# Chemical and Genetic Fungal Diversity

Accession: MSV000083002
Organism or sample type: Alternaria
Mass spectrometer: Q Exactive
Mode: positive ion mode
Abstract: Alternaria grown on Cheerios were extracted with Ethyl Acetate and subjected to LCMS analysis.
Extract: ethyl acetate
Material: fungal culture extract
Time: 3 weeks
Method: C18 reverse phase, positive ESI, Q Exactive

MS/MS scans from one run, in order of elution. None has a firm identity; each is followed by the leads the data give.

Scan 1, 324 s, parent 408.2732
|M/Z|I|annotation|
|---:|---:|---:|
|81.070|0.15|C6H9+|
|95.049|0.09|C6H7O+|
|95.085|0.16|C7H11+|
|107.085|0.15|C8H11+|
|109.101|0.15|C8H13+|
|119.085|0.13|C9H11+|
|121.101|0.08|C9H13+|
|123.044|0.36|C7H7O2+|
|125.096|0.06|C8H13O+|
|133.101|0.11|C10H13+|
|141.054|0.11|C7H9O3+|
|145.101|0.08|C11H13+|
|147.116|0.08|C11H15+|
|187.148|0.08|C14H19+|
|189.163|0.08|C14H21+|
|201.090|0.11|C13H13O2+|
|203.106|0.07|C13H15O2+|
|203.143|0.07|C14H19O+|
|205.158|0.13|C14H21O+|
|211.111|0.07|C15H15O+|
|219.101|0.07|C13H15O3+|
|221.116|0.11|C13H17O3+|
|223.168|0.21|C14H23O2+|
|281.189|0.07|C20H25O+|
|299.199|0.09|C20H27O2+|
|309.184|0.14|C21H25O2+ (loss of C2H13NO3)|
|317.211|0.06|C20H29O3+ (loss of C3H9NO2)|
|327.194|0.24|C21H27O3+ (loss of C2H11NO2)|
|330.214|0.06||
|345.005|0.38||
|345.205|0.47|C21H29O4+ (loss of C2H9NO)|
|346.209|0.08||
|363.015|0.34||
|363.216|1.00|C21H31O5+ (loss of C2H7N)|
|364.219|0.16||
|368.020|0.39||
Best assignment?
Ion formula probably C23H38NO5+.

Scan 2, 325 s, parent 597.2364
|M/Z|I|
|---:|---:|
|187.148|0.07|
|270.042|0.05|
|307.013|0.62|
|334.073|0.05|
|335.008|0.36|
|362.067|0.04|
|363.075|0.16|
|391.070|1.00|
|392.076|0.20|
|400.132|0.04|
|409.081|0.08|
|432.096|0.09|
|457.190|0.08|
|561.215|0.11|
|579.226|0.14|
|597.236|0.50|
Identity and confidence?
Formula candidates: C30H37N4O7S+ (100% of fragment height). Neutral losses: H2O to 579.226, 2 H2O to 561.215.

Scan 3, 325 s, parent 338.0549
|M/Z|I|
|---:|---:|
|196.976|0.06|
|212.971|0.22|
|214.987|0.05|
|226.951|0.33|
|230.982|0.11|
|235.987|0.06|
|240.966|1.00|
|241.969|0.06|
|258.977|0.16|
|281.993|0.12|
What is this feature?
Likely inorganic or metal-containing ion.

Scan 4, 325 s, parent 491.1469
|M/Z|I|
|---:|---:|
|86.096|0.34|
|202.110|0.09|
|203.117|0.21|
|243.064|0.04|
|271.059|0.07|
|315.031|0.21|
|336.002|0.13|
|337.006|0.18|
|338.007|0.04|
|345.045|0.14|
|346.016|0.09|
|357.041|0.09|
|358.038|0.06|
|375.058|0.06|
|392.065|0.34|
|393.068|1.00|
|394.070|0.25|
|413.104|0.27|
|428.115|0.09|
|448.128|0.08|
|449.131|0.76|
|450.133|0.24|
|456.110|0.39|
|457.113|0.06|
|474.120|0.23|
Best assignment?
Likely metal adduct ion.

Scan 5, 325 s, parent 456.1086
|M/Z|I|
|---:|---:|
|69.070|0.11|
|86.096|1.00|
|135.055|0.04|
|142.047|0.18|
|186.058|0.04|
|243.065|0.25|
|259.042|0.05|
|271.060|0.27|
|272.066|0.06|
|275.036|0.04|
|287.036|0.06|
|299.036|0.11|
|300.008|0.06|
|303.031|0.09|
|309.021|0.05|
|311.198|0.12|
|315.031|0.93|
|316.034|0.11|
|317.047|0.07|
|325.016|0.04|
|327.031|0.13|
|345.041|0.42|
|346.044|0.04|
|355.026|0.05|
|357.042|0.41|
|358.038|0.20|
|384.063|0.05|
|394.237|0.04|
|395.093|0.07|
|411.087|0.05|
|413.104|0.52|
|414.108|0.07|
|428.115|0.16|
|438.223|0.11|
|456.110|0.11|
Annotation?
Neutral losses: CO to 428.115, HNCO to 413.104. Fragments with one fitting formula: 86.096 C5H12N+, 69.070 C5H9+. Commonly read as 86.096 (leucine or isoleucine immonium), though other structures fit.

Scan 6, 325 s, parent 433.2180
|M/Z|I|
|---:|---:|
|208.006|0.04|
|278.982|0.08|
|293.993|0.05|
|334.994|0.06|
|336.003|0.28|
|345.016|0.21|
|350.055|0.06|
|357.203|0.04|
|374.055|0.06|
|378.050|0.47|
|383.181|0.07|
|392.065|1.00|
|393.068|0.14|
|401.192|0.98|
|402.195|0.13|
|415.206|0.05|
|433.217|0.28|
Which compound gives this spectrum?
Ion formula probably C22H34NaO7+. Much of the strong signal is not assigned to this ion.

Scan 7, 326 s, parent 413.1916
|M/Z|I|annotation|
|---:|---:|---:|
|69.070|0.05|C5H9+|
|81.070|0.07|C6H9+|
|85.065|0.04|C5H9O+|
|95.085|0.07|C7H11+|
|97.065|0.04|C6H9O+|
|107.085|0.05|C8H11+|
|109.065|0.08|C7H9O+|
|109.101|0.07|C8H13+|
|119.085|0.07|C9H11+|
|121.101|0.04|C9H13+|
|133.101|0.05|C10H13+|
|143.085|0.04|C11H11+|
|145.101|0.06|C11H13+|
|147.116|0.05|C11H15+|
|157.101|0.05|C12H13+|
|159.116|0.05|C12H15+|
|161.132|0.04|C12H17+|
|170.117|0.04||
|182.117|0.15||
|187.148|0.06|C14H19+|
|194.044|0.08||
|201.163|0.04|C15H21+|
|203.143|0.06|C14H19O+|
|206.044|0.04||
|213.163|0.04|C16H21+|
|214.107|0.21||
|215.110|0.03||
|251.179|0.04|C19H23+|
|253.194|0.08|C19H25+|
|269.189|0.06|C19H25O+|
|271.205|0.07|C19H27O+|
|315.031|0.06||
|357.042|0.11||
|394.277|0.05||
|395.288|0.04||
|413.191|1.00|precursor|
Identity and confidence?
Ion formula probably C22H30NaO6+. This scan alone may not settle the call.

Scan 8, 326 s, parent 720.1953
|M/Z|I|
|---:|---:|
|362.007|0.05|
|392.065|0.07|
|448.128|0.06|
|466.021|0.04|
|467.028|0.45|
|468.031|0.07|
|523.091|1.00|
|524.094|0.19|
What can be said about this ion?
Unknown.

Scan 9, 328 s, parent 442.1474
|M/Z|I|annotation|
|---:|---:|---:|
|69.070|0.08|C5H9+|
|81.070|0.10|C6H9+|
|86.096|0.12|C5H12N+|
|93.070|0.06|C7H9+|
|95.085|0.11|C7H11+|
|97.065|0.08|C6H9O+|
|100.075|1.00|C5H10NO+|
|105.070|0.07|C8H9+|
|107.085|0.09|C8H11+|
|109.101|0.07|C8H13+|
|121.101|0.07|C9H13+|
|137.132|0.06|C10H17+|
|147.116|0.08|C11H15+|
|152.070|0.21|C8H10NO2+|
|153.078|0.08||
|156.102|0.07|C8H14NO2+|
|173.096|0.11|C12H13O+|
|193.047|0.26||
|271.166|0.36||
|272.170|0.08||
|275.054|0.18|C14H11O6+|
|279.126|0.11||
|297.075|0.43|C17H13O5+|
|311.054|0.16|C17H11O6+|
|325.070|0.18|C18H13O6+|
|343.080|0.09|C18H15O7+ (loss of C5H9NO)|
|388.116|0.06|C23H18NO5+ (loss of 3 H2O)|
|398.159|0.19|C22H24NO6+ (loss of CO2)|
|406.127|0.57|C23H20NO6+ (loss of 2 H2O)|
|407.131|0.08||
|407.256|0.11||
|419.173|0.07||
|424.138|0.68|C23H22NO7+ (loss of H2O)|
|425.142|0.10||
|425.266|0.12||
|442.148|0.57|precursor|
What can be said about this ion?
Ion formula probably C23H24NO8+.

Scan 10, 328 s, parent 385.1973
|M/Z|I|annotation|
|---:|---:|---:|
|163.036|0.17|C7H8NaO3+|
|245.151|0.47|C14H22NaO2+|
|246.154|0.04||
|385.197|1.00|precursor|
What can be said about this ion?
Ion C21H30NaO5+, likely [M+Na]+ of C21H30O5; structure open.
Chance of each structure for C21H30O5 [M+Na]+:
Talarolutin A, CC1CC(=O)C2=C(O1)OC1(C)CCC3C(C)(C)C(O)CC(=O)C3(C)C1C2, p=0.06
CC1CC(=O)C2=C(O1)OC1(C)CCC3(O)C(C)(C)CCC(=O)C3(C)C1C2, p=0.04
something else, p=0.90

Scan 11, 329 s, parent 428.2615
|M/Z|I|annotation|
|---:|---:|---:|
|81.070|0.26|C6H9+|
|85.065|0.31|C5H9O+|
|87.044|0.23|C4H7O2+|
|95.085|0.35|C7H11+|
|107.085|0.27|C8H11+|
|109.101|0.25|C8H13+|
|113.059|0.22|C6H9O2+|
|119.085|0.46|C9H11+|
|121.064|0.26|C8H9O+|
|133.101|0.26|C10H13+|
|145.101|0.28|C11H13+|
|147.116|0.30|C11H15+|
|157.101|0.28|C12H13+|
|159.116|0.35|C12H15+|
|203.143|0.27|C14H19O+|
|214.107|0.45|C10H16NO4+|
|221.153|0.44|C14H21O2+|
|229.158|0.89|C16H21O+|
|247.169|0.25|C16H23O2+|
|251.179|0.36|C19H23+|
|267.174|0.31|C19H23O+|
|269.189|0.65|C19H25O+|
|273.075|0.27||
|297.184|0.30|C20H25O2+|
|315.195|0.24|C20H27O3+|
|325.179|0.47|C21H25O3+|
|343.189|0.68|C21H27O4+ (loss of CH11NO3)|
|361.200|0.50|C21H29O5+ (loss of CH9NO2)|
|375.216|0.29|C22H31O5+ (loss of 2 H2O + NH3)|
|379.210|0.33|C21H31O6+ (loss of CH7NO)|
|393.226|0.26|C22H33O6+ (loss of H2O + NH3)|
|409.272|0.56||
|410.101|1.00||
|410.274|0.37||
|411.105|0.27||
|411.288|0.73||
What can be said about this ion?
Ion formula probably C22H38NO7+. This scan alone may not settle the call.

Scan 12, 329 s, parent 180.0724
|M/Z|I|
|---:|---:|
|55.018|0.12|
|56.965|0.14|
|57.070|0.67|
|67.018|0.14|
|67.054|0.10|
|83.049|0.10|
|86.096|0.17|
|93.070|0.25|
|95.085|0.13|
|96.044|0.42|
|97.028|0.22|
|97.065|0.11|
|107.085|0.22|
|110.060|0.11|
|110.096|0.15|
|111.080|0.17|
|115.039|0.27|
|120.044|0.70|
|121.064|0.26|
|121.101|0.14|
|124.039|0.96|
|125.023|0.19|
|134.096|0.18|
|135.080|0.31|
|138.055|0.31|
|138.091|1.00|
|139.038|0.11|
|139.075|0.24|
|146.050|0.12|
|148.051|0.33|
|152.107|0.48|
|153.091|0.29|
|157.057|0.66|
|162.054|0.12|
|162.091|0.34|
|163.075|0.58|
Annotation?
Fragments with one fitting formula: 134.096 C9H12N+, 110.060 C6H8NO+, 107.085 C8H11+, 97.028 C5H5O2+, 96.044 C5H6NO+, 83.049 C5H7O+, 67.018 C4H3O+.

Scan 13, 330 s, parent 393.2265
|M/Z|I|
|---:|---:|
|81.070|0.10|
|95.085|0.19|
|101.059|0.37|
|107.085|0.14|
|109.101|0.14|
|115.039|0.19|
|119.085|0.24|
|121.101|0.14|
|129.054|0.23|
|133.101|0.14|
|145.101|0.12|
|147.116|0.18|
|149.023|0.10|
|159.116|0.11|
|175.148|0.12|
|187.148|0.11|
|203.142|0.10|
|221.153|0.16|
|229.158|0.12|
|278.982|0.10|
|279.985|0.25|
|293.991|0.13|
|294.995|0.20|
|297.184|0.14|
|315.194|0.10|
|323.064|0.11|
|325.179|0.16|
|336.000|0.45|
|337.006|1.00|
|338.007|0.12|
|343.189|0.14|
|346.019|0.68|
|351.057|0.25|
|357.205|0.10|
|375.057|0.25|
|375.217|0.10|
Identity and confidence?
Ion formula C22H33O6+; adduct and structure open. This scan alone may not settle the call.

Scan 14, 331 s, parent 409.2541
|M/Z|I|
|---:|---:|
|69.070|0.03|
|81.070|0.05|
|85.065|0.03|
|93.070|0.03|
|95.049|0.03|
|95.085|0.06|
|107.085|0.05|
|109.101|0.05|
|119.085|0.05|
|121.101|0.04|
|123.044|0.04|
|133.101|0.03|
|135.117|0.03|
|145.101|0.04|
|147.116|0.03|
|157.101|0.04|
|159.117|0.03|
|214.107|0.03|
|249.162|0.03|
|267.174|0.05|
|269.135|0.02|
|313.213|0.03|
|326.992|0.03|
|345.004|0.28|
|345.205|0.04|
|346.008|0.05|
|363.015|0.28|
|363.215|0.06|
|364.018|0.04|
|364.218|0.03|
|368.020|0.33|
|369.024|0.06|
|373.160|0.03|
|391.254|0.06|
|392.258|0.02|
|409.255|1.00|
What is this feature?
Ion formula probably C21H38NaO6+. This ion alone may not settle the call.

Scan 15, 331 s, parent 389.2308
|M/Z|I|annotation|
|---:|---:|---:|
|67.054|0.11|C5H7+|
|81.070|0.13|C6H9+|
|95.049|0.19|C6H7O+|
|95.085|0.11|C7H11+|
|105.070|0.13|C8H9+|
|107.085|0.16|C8H11+|
|109.101|1.00|C8H13+|
|119.085|0.19|C9H11+|
|121.101|0.06|C9H13+|
|123.044|0.21|C7H7O2+|
|133.101|0.16|C10H13+|
|141.054|0.22|C7H9O3+|
|145.101|0.18|C11H13+|
|147.116|0.24|C11H15+|
|157.101|0.07|C12H13+|
|159.116|0.08|C12H15+|
|185.096|0.07|C13H13O+|
|187.148|0.15|C14H19+|
|188.155|0.06||
|189.163|0.25|C14H21+|
|199.148|0.06|C15H19+|
|201.163|0.09|C15H21+|
|203.106|0.07|C13H15O2+|
|221.116|0.18|C13H17O3+|
|229.122|0.06|C15H17O2+|
|247.132|0.13|C15H19O3+|
|255.137|0.07|C17H19O2+|
|273.148|0.12|C17H21O3+|
|293.189|0.11|C21H25O+ (loss of C2H8O4)|
|311.199|0.22|C21H27O2+ (loss of C2H6O3)|
|329.210|0.54|C21H29O3+ (loss of C2H4O2)|
|330.214|0.08||
|334.008|0.13||
|343.021|0.08||
|349.047|0.08||
|389.233|0.07|precursor|
Identity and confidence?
Ion C23H33O5+, likely [M+H]+ of C23H32O5; structure open.
Chance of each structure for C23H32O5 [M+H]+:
Tricycloalternarene b, CC(=O)OCC(C)=CCCC(C)C1=CCC2(C)OC3=C(CC12)C(=O)C(O)CC3, p=0.11
CC(=O)OC(C)(C)C=CCC(C)C1=CCC2(C)OC3=C(CC12)C(=O)C(O)CC3 (in silico), p=0.04
CC(=O)OCC(C)=CCCC(C)C1=CCC2(C)OC3=C(CC12)C(=O)CCC3O (in silico), p=0.04
something else, p=0.81
